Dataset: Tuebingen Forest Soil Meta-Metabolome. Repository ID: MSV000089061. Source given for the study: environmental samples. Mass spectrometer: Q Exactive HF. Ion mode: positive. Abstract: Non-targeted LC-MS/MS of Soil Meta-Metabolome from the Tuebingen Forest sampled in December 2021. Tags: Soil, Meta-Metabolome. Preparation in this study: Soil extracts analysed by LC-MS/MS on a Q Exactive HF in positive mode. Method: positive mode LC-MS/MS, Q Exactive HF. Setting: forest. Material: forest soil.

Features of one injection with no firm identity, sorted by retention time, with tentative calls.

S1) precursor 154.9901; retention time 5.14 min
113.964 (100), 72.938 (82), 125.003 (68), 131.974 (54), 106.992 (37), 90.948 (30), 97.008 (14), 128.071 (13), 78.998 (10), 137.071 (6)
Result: Probably not a sample metabolite as such: iron adduct ion, FeC4H7N2O+.

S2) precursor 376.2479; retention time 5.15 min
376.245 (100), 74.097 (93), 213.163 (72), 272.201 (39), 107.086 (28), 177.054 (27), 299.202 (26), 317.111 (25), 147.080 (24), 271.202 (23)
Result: Low-mass fragments fit 147.080 C10H11O+, 107.086 C8H11+.

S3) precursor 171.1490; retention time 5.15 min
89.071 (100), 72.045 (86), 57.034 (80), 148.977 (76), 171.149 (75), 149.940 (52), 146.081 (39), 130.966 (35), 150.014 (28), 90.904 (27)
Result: Likely formula C9H18N2O ([M+H]+, ion C9H19N2O+).

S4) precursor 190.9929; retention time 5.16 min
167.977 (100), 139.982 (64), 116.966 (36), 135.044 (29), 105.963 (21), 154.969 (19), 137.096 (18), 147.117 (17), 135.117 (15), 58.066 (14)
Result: Reads as inorganic or metal-containing ion.

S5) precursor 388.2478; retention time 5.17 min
269.190 (100, C19H25O+), 388.248 (94, precursor), 251.179 (90, C19H23+), 147.080 (70, C10H11O+), 329.211 (63, C21H29O3+ (loss of C2H5NO)), 74.097 (42, C4H12N+), 121.101 (37), 107.086 (29, C8H11+), 175.112 (27, C12H15O+), 270.194 (25)
Result: Ion formula probably C23H34NO4+.

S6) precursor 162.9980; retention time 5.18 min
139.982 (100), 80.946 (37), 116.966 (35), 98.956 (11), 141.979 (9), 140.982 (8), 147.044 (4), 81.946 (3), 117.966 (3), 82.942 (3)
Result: Reads as inorganic or metal-containing ion.

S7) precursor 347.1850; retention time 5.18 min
219.101 (100, C13H15O3+), 109.101 (77, C8H13+), 347.185 (54, precursor), 107.086 (51, C8H11+), 301.179 (47), 74.097 (42), 121.101 (40), 285.184 (37), 159.116 (34), 167.106 (34, C10H15O2+)
Result: Likely formula C20H26O5 ([M+H]+, ion C20H27O5+).
Chance of each structure for C20H26O5 [M+H]+: CC1(C(=O)O)CCCC2(C)C3=C(C=C(O)C(=CC(=O)O)CC3)CCC12 0.19 | CC1(C(=O)O)CCCC2(C)C1CCC1(C)C3=C(CCC12)C(=O)OC3=O 0.16 | none of these 0.65

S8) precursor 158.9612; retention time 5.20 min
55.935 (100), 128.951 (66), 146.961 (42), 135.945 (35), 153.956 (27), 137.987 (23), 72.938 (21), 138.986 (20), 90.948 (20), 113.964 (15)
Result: Reads as inorganic or metal-containing ion.

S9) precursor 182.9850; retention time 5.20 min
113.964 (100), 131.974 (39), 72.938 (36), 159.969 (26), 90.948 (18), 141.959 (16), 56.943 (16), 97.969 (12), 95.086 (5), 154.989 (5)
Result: Reads as inorganic or metal-containing ion.

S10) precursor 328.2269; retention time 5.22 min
236.156 (100, C18H20+•), 251.179 (89, C19H23+ (loss of C2H7NO2)), 269.190 (37, C19H25O+ (loss of C2H5NO)), 237.159 (26), 328.226 (25, precursor), 187.111 (21, C13H15O+), 74.097 (20, C4H12N+), 252.182 (20), 195.117 (19, C15H15+), 109.101 (19, C8H13+)
Result: Ion formula probably C21H30NO2+. This scan alone may not settle the call.

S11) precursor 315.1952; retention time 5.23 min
315.195 (100, precursor), 74.097 (67), 187.112 (63, C13H15O+), 269.189 (60, C19H25O+ (loss of CH2O2)), 107.086 (49, C8H11+), 159.117 (47), 95.086 (41, C7H11+), 147.080 (40, C10H11O+), 145.101 (39), 149.096 (38, C10H13O+)
Result: Ion formula C20H27O3+; adduct and structure open.
Chance of each structure for C20H28O4 [M+H-H2O]+: CC(C)(O)c1ccc2c(c1)C(O)CC1C(C)(C(=O)O)CCCC21C 0.07 | CC(C)c1ccc2c(c1)C(OO)CC1C(C)(C(=O)O)CCCC21C 0.05 | C=C(C)C12C=C3CCC4C(C)(C(=O)O)CCCC4(C)C3(CC1)OO2 0.05 | C=CC1(C)CCC2=C(C(=O)CC3C(C)(C(=O)O)CCCC23C)C1O 0.05 | none of these 0.78

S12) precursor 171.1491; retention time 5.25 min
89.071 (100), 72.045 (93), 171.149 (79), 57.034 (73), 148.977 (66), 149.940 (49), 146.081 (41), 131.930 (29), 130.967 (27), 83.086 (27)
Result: Likely formula C9H18N2O ([M+H]+, ion C9H19N2O+).

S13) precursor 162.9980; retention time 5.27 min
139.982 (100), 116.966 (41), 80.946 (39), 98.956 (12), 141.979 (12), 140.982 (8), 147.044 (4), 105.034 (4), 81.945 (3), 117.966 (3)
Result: Reads as inorganic or metal-containing ion.

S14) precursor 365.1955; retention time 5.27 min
74.097 (100), 167.106 (67, C10H15O2+), 107.086 (61, C8H11+), 217.269 (30), 285.184 (25), 261.148 (25, C16H21O3+), 121.101 (23), 289.179 (22, C18H25O3+ (loss of C2H4O3)), 301.178 (21), 149.096 (20, C10H13O+)
Result: Likely formula C20H28O6 ([M+H]+, ion C20H29O6+).

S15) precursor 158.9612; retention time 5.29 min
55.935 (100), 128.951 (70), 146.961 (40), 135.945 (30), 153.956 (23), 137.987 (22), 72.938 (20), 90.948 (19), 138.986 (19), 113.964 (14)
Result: Reads as inorganic or metal-containing ion.

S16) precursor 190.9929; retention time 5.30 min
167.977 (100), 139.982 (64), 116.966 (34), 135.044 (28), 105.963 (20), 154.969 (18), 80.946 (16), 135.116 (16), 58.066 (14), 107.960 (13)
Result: Reads as inorganic or metal-containing ion.

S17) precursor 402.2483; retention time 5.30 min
74.097 (100, C4H12N+), 218.026 (19), 261.147 (17), 285.183 (16), 267.173 (14), 371.145 (13), 57.070 (12, C4H9+), 147.080 (10, C10H11O+), 121.101 (9), 107.086 (9, C8H11+)
Result: Ion formula probably C20H36NO7+. This ion alone may not settle the call.

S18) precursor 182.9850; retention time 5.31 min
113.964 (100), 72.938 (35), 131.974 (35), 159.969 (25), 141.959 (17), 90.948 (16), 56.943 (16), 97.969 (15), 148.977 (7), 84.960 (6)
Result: Reads as inorganic or metal-containing ion.

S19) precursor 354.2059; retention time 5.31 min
354.206 (100, precursor), 74.097 (48, C4H12N+), 315.194 (19), 339.196 (16), 313.179 (12, C20H25O3+ (loss of C2H3N)), 297.183 (11), 91.058 (9), 161.096 (8, C11H13O+), 109.101 (8, C8H13+), 251.180 (8, C19H23+)
Result: Ion formula probably C22H28NO3+.

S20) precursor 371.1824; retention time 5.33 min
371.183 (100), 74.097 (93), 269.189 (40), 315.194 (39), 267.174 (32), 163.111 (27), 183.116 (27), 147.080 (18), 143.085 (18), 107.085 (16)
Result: Likely formula C20H28O5 ([M+Na]+, ion C20H28NaO5+).

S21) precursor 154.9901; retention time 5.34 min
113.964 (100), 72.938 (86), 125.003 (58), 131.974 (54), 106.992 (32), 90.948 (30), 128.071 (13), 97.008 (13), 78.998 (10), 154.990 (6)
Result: Probably not a sample metabolite as such: iron adduct ion, FeC4H7N2O+.

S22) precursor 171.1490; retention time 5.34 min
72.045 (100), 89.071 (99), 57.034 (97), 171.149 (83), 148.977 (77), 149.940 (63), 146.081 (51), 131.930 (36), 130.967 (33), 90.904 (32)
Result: Likely formula C9H18N2O ([M+H]+, ion C9H19N2O+). Much of the strong signal is not assigned to this ion.

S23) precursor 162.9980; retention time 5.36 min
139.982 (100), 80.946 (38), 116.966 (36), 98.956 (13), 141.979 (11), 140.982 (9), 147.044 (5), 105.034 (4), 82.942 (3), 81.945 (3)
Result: Reads as inorganic or metal-containing ion.

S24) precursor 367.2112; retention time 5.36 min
74.097 (100), 107.086 (33, C8H11+), 167.106 (29, C10H15O2+), 109.101 (17, C8H13+), 121.101 (14), 171.117 (14), 257.190 (13, C18H25O+), 137.096 (13, C9H13O+), 247.169 (12, C16H23O2+), 95.086 (12, C7H11+)
Result: Likely formula C20H30O6 ([M+H]+, ion C20H31O6+).

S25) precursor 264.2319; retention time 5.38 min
264.232 (100, precursor), 95.086 (13, C7H11+), 109.102 (13, C8H13+), 149.133 (10, C11H17+), 60.045 (9, C2H6NO+), 81.071 (9, C6H9+), 123.117 (8, C9H15+), 135.117 (7), 121.101 (7), 107.086 (5, C8H11+)
Result: Likely formula C17H29NO ([M+H]+, ion C17H30NO+).

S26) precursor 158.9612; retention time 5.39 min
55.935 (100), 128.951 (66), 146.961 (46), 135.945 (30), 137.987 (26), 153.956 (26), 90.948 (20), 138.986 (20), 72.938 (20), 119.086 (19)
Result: Reads as inorganic or metal-containing ion.

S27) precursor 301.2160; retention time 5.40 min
167.034 (100), 133.101 (58), 109.101 (42, C8H13+), 175.075 (29, C11H11O2+), 123.117 (27, C9H15+), 301.216 (26, precursor), 147.117 (26), 173.132 (21), 95.086 (20, C7H11+), 107.086 (17, C8H11+)
Result: Ion formula C20H29O2+; adduct and structure open.

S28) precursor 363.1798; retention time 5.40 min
330.182 (100), 164.083 (50, C10H12O2+•), 165.091 (33, C10H13O2+), 74.097 (31), 331.186 (22), 132.057 (22, C9H8O+•), 109.102 (18, C8H13+), 363.175 (15), 149.060 (14, C9H9O2+), 151.075 (14, C9H11O2+)
Result: Ion formula probably C20H27O6+.

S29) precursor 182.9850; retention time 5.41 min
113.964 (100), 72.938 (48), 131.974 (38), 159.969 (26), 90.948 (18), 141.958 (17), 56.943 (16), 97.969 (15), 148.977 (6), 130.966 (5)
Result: Reads as inorganic or metal-containing ion.

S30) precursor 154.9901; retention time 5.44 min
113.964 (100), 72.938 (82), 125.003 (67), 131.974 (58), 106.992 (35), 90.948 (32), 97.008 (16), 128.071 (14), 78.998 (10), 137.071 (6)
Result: Probably not a sample metabolite as such: iron adduct ion, FeC4H7N2O+.

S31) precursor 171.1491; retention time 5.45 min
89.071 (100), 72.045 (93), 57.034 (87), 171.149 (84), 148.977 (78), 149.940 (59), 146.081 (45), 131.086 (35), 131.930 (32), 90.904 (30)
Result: Likely formula C9H18N2O ([M+H]+, ion C9H19N2O+). Much of the strong signal is not assigned to this ion.

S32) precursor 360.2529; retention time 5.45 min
173.132 (100), 60.045 (99, C2H6NO+), 133.101 (88), 255.211 (34, C19H27+), 109.101 (23, C8H13+), 147.117 (18), 360.254 (18, precursor), 131.086 (18), 159.117 (16), 174.136 (14)
Result: Likely formula C22H33NO3 ([M+H]+, ion C22H34NO3+).

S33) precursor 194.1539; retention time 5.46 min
194.153 (100, precursor), 93.070 (80, C7H9+), 135.044 (79), 135.117 (69), 107.086 (67, C8H11+ (loss of C4H9NO)), 60.045 (52, C2H6NO+), 58.066 (48, C3H8N+), 141.970 (32), 170.972 (30), 109.958 (27)
Result: Likely formula C12H19NO ([M+H]+, ion C12H20NO+).

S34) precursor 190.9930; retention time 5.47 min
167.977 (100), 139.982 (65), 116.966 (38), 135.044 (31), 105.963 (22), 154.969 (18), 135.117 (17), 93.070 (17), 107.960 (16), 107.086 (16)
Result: Reads as inorganic or metal-containing ion.
